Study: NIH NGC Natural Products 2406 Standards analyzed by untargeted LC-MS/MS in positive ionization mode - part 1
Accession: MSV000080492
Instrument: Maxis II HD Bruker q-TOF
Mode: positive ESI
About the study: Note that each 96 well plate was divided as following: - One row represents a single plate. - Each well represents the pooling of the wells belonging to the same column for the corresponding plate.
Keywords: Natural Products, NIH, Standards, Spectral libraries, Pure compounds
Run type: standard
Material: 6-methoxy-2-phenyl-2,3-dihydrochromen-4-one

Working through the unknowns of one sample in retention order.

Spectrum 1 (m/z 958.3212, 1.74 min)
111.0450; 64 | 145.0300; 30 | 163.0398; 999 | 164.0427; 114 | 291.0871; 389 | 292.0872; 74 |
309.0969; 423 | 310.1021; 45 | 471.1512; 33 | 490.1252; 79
Ion formula probably C42H56NO24+. This ion alone may not settle the call. (p = 0.52).
Peak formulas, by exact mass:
- 309.0969 C15H17O7+
- 292.0872 C7H18NO11+
- 291.0871 C15H15O6+
- 163.0398 C9H7O3+
- 111.0450 C6H7O2+

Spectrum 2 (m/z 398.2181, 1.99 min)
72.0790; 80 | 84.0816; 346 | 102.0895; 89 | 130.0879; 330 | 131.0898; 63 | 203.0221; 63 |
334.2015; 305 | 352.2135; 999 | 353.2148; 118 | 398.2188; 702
Ion formula probably C20H32NO7+. (p = 0.55).
Peak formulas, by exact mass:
- 398.2188 C20H32NO7+ precursor
- 352.2135 C19H30NO5+
- 334.2015 C19H28NO4+
- 130.0879 C6H12NO2+
- 102.0895 C5H12NO+
- 84.0816 C5H10N+
- 72.0790 C4H10N+

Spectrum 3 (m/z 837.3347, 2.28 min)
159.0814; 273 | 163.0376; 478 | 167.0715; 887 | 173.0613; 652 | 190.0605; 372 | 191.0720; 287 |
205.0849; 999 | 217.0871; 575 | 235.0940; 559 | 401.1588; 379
Ion formula probably C44H53O16+. (p = 0.77).
Peak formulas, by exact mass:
- 401.1588 C22H25O7+
- 235.0940 C13H15O4+
- 217.0871 C13H13O3+
- 205.0849 C12H13O3+
- 191.0720 C11H11O3+
- 173.0613 C11H9O2+
- 167.0715 C9H11O3+
- 163.0376 C9H7O3+
- 159.0814 C11H11O+

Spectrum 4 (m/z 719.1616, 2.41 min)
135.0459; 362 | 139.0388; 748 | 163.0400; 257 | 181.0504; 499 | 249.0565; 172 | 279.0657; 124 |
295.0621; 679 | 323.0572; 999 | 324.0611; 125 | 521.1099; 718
[M+H]+ of C36H30O16; probably Salvianolic acid B, O=C(C=Cc1ccc(O)c2c1C(C(=O)OC(Cc1ccc(O)c(O)c1)C(=O)O)C(c1ccc(O)c(O)c1)O2)OC(Cc1ccc(O)c(O)c1)C(=O)O or a near isomer. (p = 0.80).
Peak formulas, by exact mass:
- 295.0621 C17H11O5+
- 279.0657 C17H11O4+
- 249.0565 C16H9O3+
- 181.0504 C9H9O4+
- 163.0400 C9H7O3+
- 139.0388 C7H7O3+
- 135.0459 C8H7O2+
Candidates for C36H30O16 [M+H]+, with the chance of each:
- Salvianolic acid B, O=C(C=Cc1ccc(O)c2c1C(C(=O)OC(Cc1ccc(O)c(O)c1)C(=O)O)C(c1ccc(O)c(O)c1)O2)OC(Cc1ccc(O)c(O)c1)C(=O)O 28%
- O=C(C=Cc1cc(O)c2c(c1)C(C(=O)OC(Cc1ccc(O)c(O)c1)C(=O)O)C(c1ccc(O)c(O)c1)O2)OC(Cc1ccc(O)c(O)c1)C(=O)O 4%
- something else 68%

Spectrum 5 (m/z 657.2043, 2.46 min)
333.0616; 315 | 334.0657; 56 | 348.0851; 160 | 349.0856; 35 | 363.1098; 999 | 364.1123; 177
Ion formula probably C29H37O17+. (p = 0.75).
Peak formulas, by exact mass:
- 333.0616 C16H13O8+
Candidates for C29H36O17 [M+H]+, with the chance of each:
- COc1cc(OC)c2oc3c(OC)c(OC)c(OC)c(OC4OC(COC5OCC(O)C(O)C5O)C(O)C(O)C4O)c3c(=O)c2c1 11%
- COc1cc(OC2OC(COC3OCC(O)C(O)C3O)C(O)C(O)C2O)c2c(=O)c3c(OC)c(OC)c(OC)c(OC)c3oc2c1 4%
- something else 85%

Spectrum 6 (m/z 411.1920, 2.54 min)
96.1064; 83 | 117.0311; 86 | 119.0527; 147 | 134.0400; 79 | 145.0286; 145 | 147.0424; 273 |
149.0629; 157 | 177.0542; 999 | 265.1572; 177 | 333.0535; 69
Likely COc1cc(C=CC(=O)NCCCCNC(=O)C=Cc2ccc(O)cc2)ccc1O (C23H26N2O5, [M+H]+). Likely class: Cinnamic acids and derivatives. (p = 0.75).
Peak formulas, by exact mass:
- 177.0542 C10H9O3+ feruloyl acylium
- 147.0424 C9H7O2+ coumaroyl acylium
- 145.0286 C9H5O2+
- 117.0311 C3H5N2O3+
Candidates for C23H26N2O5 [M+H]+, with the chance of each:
- COc1cc(C=CC(=O)NCCCCNC(=O)C=Cc2ccc(O)cc2)ccc1O 75%
- something else 25%

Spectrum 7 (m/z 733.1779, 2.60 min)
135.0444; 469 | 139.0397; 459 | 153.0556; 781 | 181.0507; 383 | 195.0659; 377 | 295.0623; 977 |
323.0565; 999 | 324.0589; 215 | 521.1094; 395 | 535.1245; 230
[M+H]+ of C37H32O16; probably 9'''-Methyl salvianolate B, COC(=O)C(Cc1ccc(O)c(O)c1)OC(=O)C=Cc1ccc(O)c2c1C(C(=O)OC(Cc1ccc(O)c(O)c1)C(=O)O)C(c1ccc(O)c(O)c1)O2 or a near isomer. (p = 0.83).
Peak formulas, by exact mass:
- 323.0565 C18H11O6+
- 295.0623 C17H11O5+
- 195.0659 C10H11O4+
- 181.0507 C9H9O4+
- 153.0556 C8H9O3+
- 139.0397 C7H7O3+
- 135.0444 C8H7O2+
Candidates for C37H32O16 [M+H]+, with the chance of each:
- 9'''-Methyl salvianolate B, COC(=O)C(Cc1ccc(O)c(O)c1)OC(=O)C=Cc1ccc(O)c2c1C(C(=O)OC(Cc1ccc(O)c(O)c1)C(=O)O)C(c1ccc(O)c(O)c1)O2 39%
- 9''-Methyl salvianolate B, COC(=O)C(Cc1ccc(O)c(O)c1)OC(=O)C1c2c(C=CC(=O)OC(Cc3ccc(O)c(O)c3)C(=O)O)ccc(O)c2OC1c1ccc(O)c(O)c1 12%
- O=C(C=Cc1ccc(O)c2c1C(C(=O)OCC(Cc1ccc(O)c(O)c1)C(=O)O)C(c1ccc(O)c(O)c1)O2)OC(Cc1ccc(O)c(O)c1)C(=O)O 3%
- something else 46%

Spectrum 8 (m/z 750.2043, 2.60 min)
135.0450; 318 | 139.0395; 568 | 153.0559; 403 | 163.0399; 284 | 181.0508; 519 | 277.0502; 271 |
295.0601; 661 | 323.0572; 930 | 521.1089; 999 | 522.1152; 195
Tentatively 9''-Methyl salvianolate B, COC(=O)C(Cc1ccc(O)c(O)c1)OC(=O)C1c2c(C=CC(=O)OC(Cc3ccc(O)c(O)c3)C(=O)O)ccc(O)c2OC1c1ccc(O)c(O)c1 or a related isomer (C37H32O16, [M+NH4]+). Likely class: 2-arylbenzofuran flavonoids. (p = 0.69).
Peak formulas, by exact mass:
- 295.0601 C17H11O5+
- 277.0502 C17H9O4+
- 181.0508 C9H9O4+
- 163.0399 C9H7O3+
- 153.0559 C8H9O3+
- 139.0395 C7H7O3+
- 135.0450 C8H7O2+
Candidates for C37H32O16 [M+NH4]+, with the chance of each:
- 9'''-Methyl salvianolate B, COC(=O)C(Cc1ccc(O)c(O)c1)OC(=O)C=Cc1ccc(O)c2c1C(C(=O)OC(Cc1ccc(O)c(O)c1)C(=O)O)C(c1ccc(O)c(O)c1)O2 10%
- 9''-Methyl salvianolate B, COC(=O)C(Cc1ccc(O)c(O)c1)OC(=O)C1c2c(C=CC(=O)OC(Cc3ccc(O)c(O)c3)C(=O)O)ccc(O)c2OC1c1ccc(O)c(O)c1 4%
- something else 86%

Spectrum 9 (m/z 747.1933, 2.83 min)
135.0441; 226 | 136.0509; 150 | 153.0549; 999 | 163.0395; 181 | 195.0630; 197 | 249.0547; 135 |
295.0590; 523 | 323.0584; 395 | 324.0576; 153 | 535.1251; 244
Tentatively Dimethyl lithospermate B, COC(=O)C(Cc1ccc(O)c(O)c1)OC(=O)C=Cc1ccc(O)c2c1C(C(=O)OC(Cc1ccc(O)c(O)c1)C(=O)OC)C(c1ccc(O)c(O)c1)O2 (C38H34O16, [M+H]+). (p = 0.55).
Peak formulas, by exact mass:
- 295.0590 C17H11O5+
- 249.0547 C16H9O3+
- 195.0630 C10H11O4+
- 163.0395 C9H7O3+
- 153.0549 C8H9O3+
- 135.0441 C8H7O2+
Candidates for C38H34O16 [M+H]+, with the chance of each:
- Dimethyl lithospermate B, COC(=O)C(Cc1ccc(O)c(O)c1)OC(=O)C=Cc1ccc(O)c2c1C(C(=O)OC(Cc1ccc(O)c(O)c1)C(=O)OC)C(c1ccc(O)c(O)c1)O2 55%
- CCOC(=O)C(Cc1ccc(O)c(O)c1)OC(=O)C=Cc1ccc(O)c2c1C(C(=O)OC(Cc1ccc(O)c(O)c1)C(=O)O)C(c1ccc(O)c(O)c1)O2 4%
- something else 41%

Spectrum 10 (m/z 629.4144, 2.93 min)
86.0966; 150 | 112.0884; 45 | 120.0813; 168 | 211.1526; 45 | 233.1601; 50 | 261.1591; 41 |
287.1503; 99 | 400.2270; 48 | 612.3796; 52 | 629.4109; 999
Tentatively Plactin C, CCC(C)C1NC(=O)C(CC(C)C)NC(=O)C(C(C)C)NC(=O)C(CCCNC(=N)N)NC(=O)C(Cc2ccccc2)NC1=O or a related isomer (C32H52N8O5, [M+H]+). Likely class: Carboxylic acids and derivatives. (p = 0.52).
Peak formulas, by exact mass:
- 629.4109 C32H53N8O5+ precursor
- 612.3796 C32H50N7O5+
- 287.1503 C15H19N4O2+
- 233.1601 C9H21N4O3+
- 120.0813 C8H10N+
- 86.0966 C5H12N+
Candidates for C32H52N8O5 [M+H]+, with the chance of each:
- Plactin C, CCC(C)C1NC(=O)C(CC(C)C)NC(=O)C(C(C)C)NC(=O)C(CCCNC(=N)N)NC(=O)C(Cc2ccccc2)NC1=O 32%
- CC(C)CC1NC(=O)C(Cc2ccccc2)NC(=O)C(CCCNC(=N)N)NC(=O)C(C(C)C)NC(=O)C(CC(C)C)NC1=O (in silico) 4%
- something else 64%

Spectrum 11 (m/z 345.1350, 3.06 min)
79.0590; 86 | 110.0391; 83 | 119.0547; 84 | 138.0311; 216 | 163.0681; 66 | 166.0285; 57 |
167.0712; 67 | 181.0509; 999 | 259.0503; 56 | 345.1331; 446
Likely formula C19H20O6 ([M+H]+, ion C19H21O6+). (p = 0.77).
Peak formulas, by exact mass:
- 345.1331 C19H21O6+ precursor
- 181.0509 C9H9O4+
- 167.0712 C9H11O3+
Candidates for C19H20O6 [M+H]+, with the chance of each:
- Cerasidin, COc1ccc(C=CC(=O)c2c(O)cc(OC)cc2OC)c(OC)c1 13%
- COc1ccc(C=CC(=O)c2ccc(OC)c(OC)c2O)cc1OC 12%
- COc1ccc(C=CC(=O)c2cc(OC)c(OC)cc2O)c(OC)c1 9%
- COc1cccc(OC)c1C=CC(=O)c1ccc(OC)c(OC)c1O 5%
- COCOc1ccc(C=CC(=O)c2c(O)cc(OC)cc2OC)cc1 4%
- something else 57%

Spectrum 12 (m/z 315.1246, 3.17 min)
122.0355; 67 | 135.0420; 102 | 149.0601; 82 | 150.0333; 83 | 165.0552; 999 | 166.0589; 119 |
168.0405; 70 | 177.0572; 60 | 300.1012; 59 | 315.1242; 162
Likely formula C18H18O5 ([M+H]+, ion C18H19O5+). (p = 0.80).
Peak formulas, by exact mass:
- 315.1242 C18H19O5+ precursor
- 165.0552 C9H9O3+
- 149.0601 C9H9O2+
Candidates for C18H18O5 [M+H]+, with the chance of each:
- COc1ccc(C(=O)C=Cc2ccc(O)c(OC)c2)c(OC)c1 15%
- COc1ccc(C(=O)C=Cc2ccc(O)cc2OC)c(OC)c1 7%
- COc1ccc(C=CC(=O)c2ccc(OC)cc2OC)c(O)c1 7%
- COc1ccc(C(=O)C=Cc2ccc(OC)c(O)c2)c(OC)c1 (in silico) 3%
- something else 68%

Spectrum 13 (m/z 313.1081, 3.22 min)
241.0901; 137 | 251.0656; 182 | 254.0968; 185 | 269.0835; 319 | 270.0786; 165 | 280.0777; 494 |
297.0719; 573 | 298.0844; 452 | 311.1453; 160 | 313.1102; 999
Composition C18H17O5+; not identified further.

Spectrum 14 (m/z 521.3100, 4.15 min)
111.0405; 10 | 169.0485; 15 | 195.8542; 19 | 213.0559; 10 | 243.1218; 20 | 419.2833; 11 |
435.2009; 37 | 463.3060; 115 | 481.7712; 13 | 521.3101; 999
Tentatively CCCCCCCCCc1ccc(OCCOCCOCCOCCOCCOCC(=O)O)cc1 or a related isomer (C27H46O8, [M+Na]+). This ion alone may not settle the call. (p = 0.52).
Peak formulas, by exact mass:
- 521.3101 C27H46NaO8+ precursor
- 435.2009 C21H32NaO8+
- 419.2833 C25H39O5+
- 213.0559 C13H9O3+
- 111.0405 C4H8NaO2+

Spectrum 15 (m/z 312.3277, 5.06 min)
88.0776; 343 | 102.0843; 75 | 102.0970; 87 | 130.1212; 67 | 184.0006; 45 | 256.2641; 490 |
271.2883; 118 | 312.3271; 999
Ion formula probably C20H42NO+. (p = 0.85).
Peak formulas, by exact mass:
- 312.3271 C20H42NO+ precursor
- 256.2641 C16H34NO+
- 130.1212 C7H16NO+
- 88.0776 C4H10NO+
Candidates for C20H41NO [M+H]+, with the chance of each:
- N-butylhexadecanamide, CCCCCCCCCCCCCCCC(=O)NCCCC 43%
- something else 57%
